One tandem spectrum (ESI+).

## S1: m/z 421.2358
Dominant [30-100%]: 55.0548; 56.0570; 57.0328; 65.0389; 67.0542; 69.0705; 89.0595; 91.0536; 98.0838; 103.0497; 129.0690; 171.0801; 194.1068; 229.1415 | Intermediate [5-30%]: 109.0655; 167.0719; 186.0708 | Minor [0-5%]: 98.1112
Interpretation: Small ions: 129.0690 C10H9+, 109.0655 C7H9O+, 103.0497 C3H7N2O2+, 91.0536 C7H7+, 89.0595 C4H9O2+, 69.0705 C5H9+, 67.0542 C5H7+, 65.0389 C5H5+, 57.0328 C3H5O+, 55.0548 C4H7+. RT 8.1 min.

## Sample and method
Source: Tunicata
Mass spectrometer: 6545 Q-TOF LC/MS
Preparation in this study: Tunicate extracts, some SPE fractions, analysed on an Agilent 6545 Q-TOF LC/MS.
Method: Agilent 6545 Q-TOF LC/MS
Material: tunicate
Project: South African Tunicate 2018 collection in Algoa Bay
